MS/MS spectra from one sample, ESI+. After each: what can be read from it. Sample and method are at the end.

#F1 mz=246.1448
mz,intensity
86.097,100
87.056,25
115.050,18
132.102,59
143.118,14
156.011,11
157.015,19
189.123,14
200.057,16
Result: Fragments: 132.102 C6H14NO2+, 86.097 C5H12N+. [M+H]+ of C10H19N3O4; a weak lead is Gly-Gly-Leu, CC(C)CC(NC(=O)CNC(=O)CN)C(=O)O or something close to it. Likely class: Carboxylic acids and derivatives. (p = 0.60). It comes off at 242 s.
Chance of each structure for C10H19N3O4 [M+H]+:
0.60 Gly-Gly-Leu, CC(C)CC(NC(=O)CNC(=O)CN)C(=O)O
0.04 Gly-Gly-Ile, CCC(C)C(NC(=O)CNC(=O)CN)C(=O)O
0.36 not listed

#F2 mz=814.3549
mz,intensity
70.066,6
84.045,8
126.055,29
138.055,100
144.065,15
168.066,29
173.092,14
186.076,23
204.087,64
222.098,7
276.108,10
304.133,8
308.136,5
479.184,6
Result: Fragments with one fitting formula: 168.066 C8H10NO3+, 144.065 C6H10NO3+, 138.055 C7H8NO2+, 126.055 C6H8NO2+, 84.045 C4H6NO+, 70.066 C4H8N+. It comes off at 249 s.

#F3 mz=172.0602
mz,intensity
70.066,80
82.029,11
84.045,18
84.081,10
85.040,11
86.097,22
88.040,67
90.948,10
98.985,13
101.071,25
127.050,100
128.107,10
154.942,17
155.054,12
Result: Best ion formula, uncertain: C7H10NO4+. Much of the strong signal is not assigned to this ion. It comes off at 249 s.

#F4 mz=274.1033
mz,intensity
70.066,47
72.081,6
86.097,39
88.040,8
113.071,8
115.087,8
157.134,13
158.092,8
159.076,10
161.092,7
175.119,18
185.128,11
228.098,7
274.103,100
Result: Fragment formulas: 159.076 C6H11N2O3+, 158.092 C6H12N3O2+, 115.087 C5H11N2O+, 88.040 C3H6NO2+, 86.097 C5H12N+, 70.066 C4H8N+. Best ion formula, uncertain: C10H16N3O6+. (p = 0.81). It comes off at 251 s.

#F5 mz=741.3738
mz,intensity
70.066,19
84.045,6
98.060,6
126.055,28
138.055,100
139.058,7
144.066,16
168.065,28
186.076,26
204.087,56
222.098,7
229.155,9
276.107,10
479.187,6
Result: Fragments with one fitting formula: 168.065 C8H10NO3+, 144.066 C6H10NO3+, 138.055 C7H8NO2+, 126.055 C6H8NO2+, 98.060 C5H8NO+, 84.045 C4H6NO+. It comes off at 255 s.

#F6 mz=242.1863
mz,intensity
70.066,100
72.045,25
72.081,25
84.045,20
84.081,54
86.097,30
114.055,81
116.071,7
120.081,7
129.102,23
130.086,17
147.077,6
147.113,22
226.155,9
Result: Ion formula C12H24N3O2+; adduct and structure open. This scan alone may not settle the call. (p = 0.91). It comes off at 266 s.
Chance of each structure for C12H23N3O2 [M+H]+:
0.33 3-(4-aminobutyl)-6-(2-methylpropyl)piperazine-2,5-dione, CC(C)CC1NC(=O)C(CCCCN)NC1=O
0.08 3-(4-aminobutyl)-6-[(2S)-butan-2-yl]piperazine-2,5-dione, CCC(C)C1NC(=O)C(CCCCN)NC1=O (in silico)
0.59 not listed

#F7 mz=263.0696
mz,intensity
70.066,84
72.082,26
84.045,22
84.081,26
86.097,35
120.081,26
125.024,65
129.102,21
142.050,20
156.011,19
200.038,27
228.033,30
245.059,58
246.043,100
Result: Peaks explained: 246.043 C9H12NO5S+, 70.066 C4H8N+. Best ion formula, uncertain: C9H15N2O5S+. (p = 0.89). It comes off at 268 s.

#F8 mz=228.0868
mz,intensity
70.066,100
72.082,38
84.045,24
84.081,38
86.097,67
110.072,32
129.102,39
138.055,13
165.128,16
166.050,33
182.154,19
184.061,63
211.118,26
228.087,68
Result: Main product ions: 184.061 C8H10NO4+, 72.082 C4H10N+, 70.066 C4H8N+. Best ion formula, uncertain: C10H14NO5+. Likely class: Carboxylic acids and derivatives. (p = 0.83). It comes off at 272 s.

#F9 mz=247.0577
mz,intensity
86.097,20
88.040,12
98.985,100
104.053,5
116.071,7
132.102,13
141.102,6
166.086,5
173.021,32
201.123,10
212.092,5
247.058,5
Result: Fragments with one fitting formula: 116.071 C5H10NO2+, 88.040 C3H6NO2+, 86.097 C5H12N+. It comes off at 273 s.

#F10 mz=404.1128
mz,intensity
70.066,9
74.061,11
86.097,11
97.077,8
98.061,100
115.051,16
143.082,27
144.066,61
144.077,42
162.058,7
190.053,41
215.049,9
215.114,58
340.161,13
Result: Fragment formulas: 144.066 C6H10NO3+, 98.061 C5H8NO+. [M+H]+ of C15H21N3O8S; a weak lead is COC1(NC(=O)CCCC(N)C(=O)O)C(=O)N2C(C(=O)O)=C(CO)CSC21 or something close to it. (p = 0.50). It comes off at 275 s.
Chance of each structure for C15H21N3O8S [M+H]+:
0.44 COC1(NC(=O)CCCC(N)C(=O)O)C(=O)N2C(C(=O)O)=C(CO)CSC21
0.56 not listed

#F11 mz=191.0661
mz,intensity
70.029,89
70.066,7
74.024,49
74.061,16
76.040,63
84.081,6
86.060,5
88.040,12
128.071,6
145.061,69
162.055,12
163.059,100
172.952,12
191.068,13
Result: Fragments: 145.061 C5H9N2O3+, 88.040 C3H6NO2+, 76.040 C2H6NO2+, 74.061 C3H8NO+, 74.024 C2H4NO2+, 70.029 C3H4NO+. Ion formula C6H11N2O5+; adduct and structure open. Possibly formed in the source. (p = 1.00). It comes off at 278 s.

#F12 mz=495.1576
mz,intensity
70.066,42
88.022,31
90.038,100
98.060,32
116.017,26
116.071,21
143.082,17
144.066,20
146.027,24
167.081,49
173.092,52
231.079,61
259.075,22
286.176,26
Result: Fragments with one fitting formula: 173.092 C7H13N2O3+, 167.081 C8H11N2O2+, 144.066 C6H10NO3+, 143.082 C6H11N2O2+, 116.071 C5H10NO2+, 98.060 C5H8NO+, 70.066 C4H8N+. It comes off at 281 s.

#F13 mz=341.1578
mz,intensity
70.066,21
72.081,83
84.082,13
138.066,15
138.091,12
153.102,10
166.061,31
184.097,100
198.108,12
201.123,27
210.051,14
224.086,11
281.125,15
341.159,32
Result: Candidate ion formulas, none certain: C13H21N6O5+, score 0.24. Fragments with one fitting formula: 153.102 C8H13N2O+, 138.091 C8H12NO+, 138.066 C6H8N3O+, 84.082 C5H10N+, 72.081 C4H10N+, 70.066 C4H8N+. It comes off at 282 s.

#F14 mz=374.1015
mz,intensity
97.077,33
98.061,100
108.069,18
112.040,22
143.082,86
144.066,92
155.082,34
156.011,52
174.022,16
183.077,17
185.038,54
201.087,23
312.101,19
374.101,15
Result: [M+H]+ of C14H19N3O7S; a weak lead is Deacetylcephalosporin C, NC(CCCC(=O)NC1C(=O)N2C(C(=O)O)=C(CO)CSC12)C(=O)O or something close to it. Likely class: Lactams. (p = 0.50). It comes off at 283 s.
Chance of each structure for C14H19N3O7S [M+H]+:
0.28 Deacetylcephalosporin C, NC(CCCC(=O)NC1C(=O)N2C(C(=O)O)=C(CO)CSC12)C(=O)O
0.04 C=C1CSC(C(NC(=O)CCCC(N)C(=O)O)C(=O)O)N=C1C(=O)O
0.68 not listed

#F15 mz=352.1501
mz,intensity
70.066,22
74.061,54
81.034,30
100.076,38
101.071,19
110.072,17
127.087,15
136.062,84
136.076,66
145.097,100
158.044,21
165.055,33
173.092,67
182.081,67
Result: Assigned ions: 182.081 C9H12NO3+, 173.092 C7H13N2O3+, 145.097 C6H13N2O2+. Best ion formula, uncertain: C16H22N3O6+. (p = 0.59). It comes off at 285 s.

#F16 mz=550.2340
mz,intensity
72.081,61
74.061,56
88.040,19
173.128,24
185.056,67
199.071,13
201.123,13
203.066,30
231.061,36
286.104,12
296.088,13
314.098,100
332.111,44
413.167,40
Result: Fragments with one fitting formula: 173.128 C8H17N2O2+, 88.040 C3H6NO2+, 74.061 C3H8NO+, 72.081 C4H10N+. It comes off at 292 s.

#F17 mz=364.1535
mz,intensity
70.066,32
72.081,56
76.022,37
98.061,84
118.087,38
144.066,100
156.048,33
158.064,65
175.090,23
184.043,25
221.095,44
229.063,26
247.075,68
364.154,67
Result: Fragment formulas: 144.066 C6H10NO3+, 98.061 C5H8NO+. [M+H]+ of C14H25N3O6S; a weak lead is Acv tripeptide, CC(C)C(NC(=O)C(CS)NC(=O)CCCC(N)C(=O)O)C(=O)O or something close to it. Likely class: Carboxylic acids and derivatives. (p = 0.52). It comes off at 296 s.
Chance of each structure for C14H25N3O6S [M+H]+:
0.37 Acv tripeptide, CC(C)C(NC(=O)C(CS)NC(=O)CCCC(N)C(=O)O)C(=O)O
0.63 not listed

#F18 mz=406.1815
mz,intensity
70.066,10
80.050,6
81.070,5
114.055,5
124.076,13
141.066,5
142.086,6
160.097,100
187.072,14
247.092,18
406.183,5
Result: Candidate ion formulas, none certain: C16H28N3O9+, score 0.65. Under C16H28N3O9+: assigned ions: 247.092 C9H15N2O6+, 187.072 C7H11N2O4+, 160.097 C7H14NO3+. It comes off at 303 s.

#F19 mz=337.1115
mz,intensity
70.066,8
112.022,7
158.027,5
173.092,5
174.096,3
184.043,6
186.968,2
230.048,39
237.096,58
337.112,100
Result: Ion C12H18N4NaO6+, likely [M+Na]+ of C12H18N4O6; structure open. This ion alone may not settle the call. (p = 0.74). It comes off at 304 s.

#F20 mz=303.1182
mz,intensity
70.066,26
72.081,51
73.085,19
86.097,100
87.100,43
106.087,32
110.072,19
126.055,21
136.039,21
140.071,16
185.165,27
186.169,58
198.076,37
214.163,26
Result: Fragments with one fitting formula: 140.071 C7H10NO2+, 126.055 C6H8NO2+, 110.072 C5H8N3+, 106.087 C4H12NO2+, 86.097 C5H12N+, 72.081 C4H10N+, 70.066 C4H8N+. It comes off at 306 s.

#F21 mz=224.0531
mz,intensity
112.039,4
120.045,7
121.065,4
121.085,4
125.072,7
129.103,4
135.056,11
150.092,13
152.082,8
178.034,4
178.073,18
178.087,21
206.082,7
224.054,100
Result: Ion formula C8H11NNaO5+; adduct and structure open. This ion alone may not settle the call. It comes off at 313 s.

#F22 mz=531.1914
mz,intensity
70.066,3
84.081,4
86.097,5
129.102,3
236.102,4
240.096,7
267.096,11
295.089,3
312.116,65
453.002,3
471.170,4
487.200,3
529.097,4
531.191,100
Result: Ion C19H32N4NaO12+, likely [M+Na]+ of C19H32N4O12; structure open. Likely class: Carboxylic acids and derivatives. This ion alone may not settle the call. (p = 0.90). It comes off at 314 s.

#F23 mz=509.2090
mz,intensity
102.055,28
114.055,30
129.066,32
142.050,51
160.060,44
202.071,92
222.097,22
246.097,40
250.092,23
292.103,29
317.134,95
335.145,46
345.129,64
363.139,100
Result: Fragments: 317.134 C13H21N2O7+, 202.071 C8H12NO5+. Ion C19H33N4O12+, likely [M+H]+ of C19H32N4O12; structure open. Likely class: Carboxylic acids and derivatives. (p = 0.97). It comes off at 316 s.

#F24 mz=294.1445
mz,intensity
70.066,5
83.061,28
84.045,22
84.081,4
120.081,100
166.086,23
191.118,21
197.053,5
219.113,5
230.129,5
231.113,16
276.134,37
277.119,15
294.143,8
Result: Fragment formulas: 276.134 C14H18N3O3+, 120.081 C8H10N+, 83.061 C4H7N2+. [M+H]+ of C14H19N3O4; a weak lead is Gln-Phe, NC(=O)CCC(N)C(=O)NC(Cc1ccccc1)C(=O)O or something close to it. Likely class: Carboxylic acids and derivatives. (p = 0.68). It comes off at 357 s.
Chance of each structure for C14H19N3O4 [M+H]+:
0.68 Gln-Phe, NC(=O)CCC(N)C(=O)NC(Cc1ccccc1)C(=O)O
0.32 not listed

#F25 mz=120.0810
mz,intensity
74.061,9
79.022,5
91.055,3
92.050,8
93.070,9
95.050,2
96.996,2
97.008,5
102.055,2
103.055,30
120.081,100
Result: Ion formula C8H10N+; adduct and structure open. This scan alone may not settle the call. (p = 0.96). It comes off at 357 s.

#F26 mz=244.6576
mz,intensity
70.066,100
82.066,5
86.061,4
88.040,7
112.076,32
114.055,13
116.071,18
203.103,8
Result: Unknown. It comes off at 360 s.

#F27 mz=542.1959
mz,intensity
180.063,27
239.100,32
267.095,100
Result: Candidate ion formulas, none certain: C27H32N3O7S+, score 0.15. It comes off at 365 s.

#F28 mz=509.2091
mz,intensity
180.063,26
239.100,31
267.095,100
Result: Best ion formula, uncertain: C19H33N4O12+. This scan alone may not settle the call. (p = 0.83). It comes off at 371 s.

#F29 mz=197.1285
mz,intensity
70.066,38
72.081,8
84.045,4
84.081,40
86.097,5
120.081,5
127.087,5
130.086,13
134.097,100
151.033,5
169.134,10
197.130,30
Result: Fragments: 169.134 C9H17N2O+, 134.097 C9H12N+, 130.086 C6H12NO2+, 84.081 C5H10N+, 72.081 C4H10N+, 70.066 C4H8N+. [M+H]+ of C10H16N2O2; best candidate, uncertain: alpha-Amino-1H-pyrrole-1-hexanoic acid, NC(CCCCn1cccc1)C(=O)O. Likely class: Carboxylic acids and derivatives. (p = 0.65). It comes off at 404 s.
Chance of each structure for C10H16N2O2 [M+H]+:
0.65 alpha-Amino-1H-pyrrole-1-hexanoic acid, NC(CCCCn1cccc1)C(=O)O
0.35 not listed

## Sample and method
Source: Streptomyces clavuligerus
Mass spectrometer: Q Exactive
Run details: extract: methanol; genotype: nocE overexpression
Title: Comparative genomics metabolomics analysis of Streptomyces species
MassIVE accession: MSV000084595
